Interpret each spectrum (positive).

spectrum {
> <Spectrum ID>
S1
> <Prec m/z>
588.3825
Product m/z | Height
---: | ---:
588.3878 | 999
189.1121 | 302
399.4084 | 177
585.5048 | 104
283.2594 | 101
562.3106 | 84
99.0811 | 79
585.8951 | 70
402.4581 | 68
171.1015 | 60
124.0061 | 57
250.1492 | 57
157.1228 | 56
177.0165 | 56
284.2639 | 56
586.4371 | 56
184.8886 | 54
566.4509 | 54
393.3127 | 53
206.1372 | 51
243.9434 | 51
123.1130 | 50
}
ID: Low-mass fragments fit 171.1015 C9H15O3+, 157.1228 C9H17O2+, 99.0811 C6H11O+. Formula: undetermined. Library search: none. Elutes at 8.3 min.

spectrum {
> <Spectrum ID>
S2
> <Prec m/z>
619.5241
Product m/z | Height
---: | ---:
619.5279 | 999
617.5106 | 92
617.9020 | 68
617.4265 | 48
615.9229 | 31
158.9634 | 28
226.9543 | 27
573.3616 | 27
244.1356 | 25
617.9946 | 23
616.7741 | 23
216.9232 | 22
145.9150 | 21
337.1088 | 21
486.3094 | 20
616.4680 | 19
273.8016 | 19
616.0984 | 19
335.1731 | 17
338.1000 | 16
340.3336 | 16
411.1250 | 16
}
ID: Formula: undetermined. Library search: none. Elutes at 8.6 min.

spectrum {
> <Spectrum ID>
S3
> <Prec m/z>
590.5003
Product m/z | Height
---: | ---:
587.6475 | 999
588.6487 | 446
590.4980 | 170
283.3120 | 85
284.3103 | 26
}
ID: Reads as inorganic or metal-containing ion. (p = 0.65). Elutes at 9.0 min.

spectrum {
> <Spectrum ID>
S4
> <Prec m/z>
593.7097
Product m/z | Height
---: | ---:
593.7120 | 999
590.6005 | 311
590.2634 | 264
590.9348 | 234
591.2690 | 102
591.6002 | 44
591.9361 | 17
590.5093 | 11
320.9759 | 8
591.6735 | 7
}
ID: Reads as inorganic or metal-containing ion. (p = 0.65). Elutes at 9.1 min.

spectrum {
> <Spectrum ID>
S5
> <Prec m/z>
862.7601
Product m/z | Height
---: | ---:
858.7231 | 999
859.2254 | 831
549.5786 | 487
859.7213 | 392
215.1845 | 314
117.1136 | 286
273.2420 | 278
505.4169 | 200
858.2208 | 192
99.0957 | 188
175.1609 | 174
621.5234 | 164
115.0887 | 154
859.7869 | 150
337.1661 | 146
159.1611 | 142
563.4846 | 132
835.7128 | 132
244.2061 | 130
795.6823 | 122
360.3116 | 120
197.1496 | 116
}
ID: Low-mass fragments fit 159.1611 C7H19N4+, 117.1136 C4H13N4+. Formula: undetermined. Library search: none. Elutes at 9.1 min.

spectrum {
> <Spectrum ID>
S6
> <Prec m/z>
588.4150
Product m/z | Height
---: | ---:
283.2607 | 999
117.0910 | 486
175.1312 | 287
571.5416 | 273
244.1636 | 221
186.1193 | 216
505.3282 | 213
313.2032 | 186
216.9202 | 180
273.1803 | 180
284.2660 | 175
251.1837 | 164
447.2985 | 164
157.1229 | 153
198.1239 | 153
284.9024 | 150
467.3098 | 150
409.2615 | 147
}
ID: Low-mass fragments fit 157.1229 C9H17O2+, 117.0910 C6H13O2+. Formula: undetermined. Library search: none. Elutes at 9.1 min.

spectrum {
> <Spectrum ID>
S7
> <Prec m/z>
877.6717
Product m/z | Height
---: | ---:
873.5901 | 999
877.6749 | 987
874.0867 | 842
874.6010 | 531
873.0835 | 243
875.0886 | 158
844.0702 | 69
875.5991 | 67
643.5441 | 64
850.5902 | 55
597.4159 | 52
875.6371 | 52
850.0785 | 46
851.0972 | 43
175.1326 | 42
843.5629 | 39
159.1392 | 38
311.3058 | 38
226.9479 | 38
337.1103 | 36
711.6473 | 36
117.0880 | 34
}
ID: Best ion formula, uncertain: C50H94NaO10+. Another ion of the same compound would help confirm this. Some main peaks are unassigned, so the spectrum may be mixed. Elutes at 9.3 min.

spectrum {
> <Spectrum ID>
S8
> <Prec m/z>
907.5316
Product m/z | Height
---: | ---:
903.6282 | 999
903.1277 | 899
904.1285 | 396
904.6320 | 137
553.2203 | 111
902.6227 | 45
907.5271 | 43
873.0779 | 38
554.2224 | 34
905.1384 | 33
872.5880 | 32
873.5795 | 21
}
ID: Best ion formula, uncertain: C55H72N4NaO6+. Another ion of the same compound would help confirm this. Some main peaks are unassigned, so the spectrum may be mixed. Elutes at 9.4 min.

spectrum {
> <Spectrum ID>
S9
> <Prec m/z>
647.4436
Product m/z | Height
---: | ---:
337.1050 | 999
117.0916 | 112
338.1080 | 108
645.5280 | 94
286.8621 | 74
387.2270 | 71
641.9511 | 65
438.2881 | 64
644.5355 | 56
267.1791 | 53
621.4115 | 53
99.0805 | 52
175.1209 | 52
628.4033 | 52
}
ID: Low-mass fragments fit 117.0916 C6H13O2+, 99.0805 C6H11O+. Formula: undetermined. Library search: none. Elutes at 9.7 min.

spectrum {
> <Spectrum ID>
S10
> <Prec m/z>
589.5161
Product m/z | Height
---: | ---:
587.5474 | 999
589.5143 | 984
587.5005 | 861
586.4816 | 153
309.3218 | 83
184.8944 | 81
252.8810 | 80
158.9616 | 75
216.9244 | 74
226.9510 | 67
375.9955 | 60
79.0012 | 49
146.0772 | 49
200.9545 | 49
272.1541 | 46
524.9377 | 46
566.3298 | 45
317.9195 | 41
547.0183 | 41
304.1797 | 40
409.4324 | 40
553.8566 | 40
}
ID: Best ion formula, uncertain: C36H70NaO4+. Another ion of the same compound would help confirm this. Elutes at 9.9 min.

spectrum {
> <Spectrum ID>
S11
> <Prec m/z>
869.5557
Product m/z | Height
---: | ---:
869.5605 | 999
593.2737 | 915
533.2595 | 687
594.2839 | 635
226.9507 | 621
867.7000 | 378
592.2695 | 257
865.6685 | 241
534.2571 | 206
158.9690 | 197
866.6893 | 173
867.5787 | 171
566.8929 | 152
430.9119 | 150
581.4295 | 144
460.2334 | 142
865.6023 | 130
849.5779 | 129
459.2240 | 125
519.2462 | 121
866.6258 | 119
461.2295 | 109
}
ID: Best ion formula, uncertain: C55H73N4O5+. Elutes at 10.0 min.

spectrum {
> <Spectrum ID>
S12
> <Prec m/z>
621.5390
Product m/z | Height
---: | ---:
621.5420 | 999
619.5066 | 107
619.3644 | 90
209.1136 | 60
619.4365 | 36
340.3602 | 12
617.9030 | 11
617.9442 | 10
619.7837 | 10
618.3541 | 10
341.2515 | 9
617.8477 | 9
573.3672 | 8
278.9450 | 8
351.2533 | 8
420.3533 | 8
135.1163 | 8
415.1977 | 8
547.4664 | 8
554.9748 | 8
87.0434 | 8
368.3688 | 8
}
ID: Low-mass fragments fit 135.1163 C10H15+, 87.0434 C4H7O2+. Formula: undetermined. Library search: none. Elutes at 10.1 min.

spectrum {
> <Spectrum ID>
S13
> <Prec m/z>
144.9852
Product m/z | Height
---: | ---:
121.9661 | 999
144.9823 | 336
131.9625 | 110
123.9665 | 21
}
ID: Best ion formula, uncertain: C5H2N2NaS+. Some main peaks are unassigned, so the spectrum may be mixed. Elutes at 10.4 min.

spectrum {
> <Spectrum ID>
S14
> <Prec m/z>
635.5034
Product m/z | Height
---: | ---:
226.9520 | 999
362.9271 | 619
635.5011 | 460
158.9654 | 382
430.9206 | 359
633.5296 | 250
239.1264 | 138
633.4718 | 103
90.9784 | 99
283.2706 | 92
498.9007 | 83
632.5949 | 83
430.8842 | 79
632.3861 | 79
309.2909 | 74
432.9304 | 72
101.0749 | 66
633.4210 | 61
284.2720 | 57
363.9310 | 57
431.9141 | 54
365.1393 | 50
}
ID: Reads as inorganic or metal-containing ion. (p = 0.65). Elutes at 10.9 min.

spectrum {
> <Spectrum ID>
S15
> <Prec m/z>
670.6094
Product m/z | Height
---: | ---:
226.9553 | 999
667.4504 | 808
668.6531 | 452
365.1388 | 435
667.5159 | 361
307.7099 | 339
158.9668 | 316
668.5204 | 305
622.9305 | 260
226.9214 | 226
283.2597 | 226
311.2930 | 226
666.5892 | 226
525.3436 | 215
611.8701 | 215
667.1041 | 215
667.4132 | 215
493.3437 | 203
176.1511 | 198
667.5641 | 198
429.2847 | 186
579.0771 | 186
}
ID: Ion formula C42H81NNaO3+; adduct and structure open. Another ion of the same compound would help confirm this. Elutes at 10.9 min.

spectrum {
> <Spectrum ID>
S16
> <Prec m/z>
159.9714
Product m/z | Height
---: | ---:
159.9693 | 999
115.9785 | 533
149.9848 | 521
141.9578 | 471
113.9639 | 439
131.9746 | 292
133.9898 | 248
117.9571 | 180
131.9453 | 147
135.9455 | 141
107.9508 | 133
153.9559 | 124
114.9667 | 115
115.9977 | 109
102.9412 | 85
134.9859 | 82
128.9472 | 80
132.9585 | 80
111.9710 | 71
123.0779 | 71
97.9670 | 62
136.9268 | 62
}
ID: Reads as inorganic or metal-containing ion. (p = 0.65). Elutes at 11.2 min.

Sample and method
Organism: Homo sapiens
Mass spectrometer: maXis
Preparation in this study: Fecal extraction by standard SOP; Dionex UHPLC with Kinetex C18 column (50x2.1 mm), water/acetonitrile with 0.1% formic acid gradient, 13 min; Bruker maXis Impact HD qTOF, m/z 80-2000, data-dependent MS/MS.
Sample: material: feces
Study: Danone fermentation study
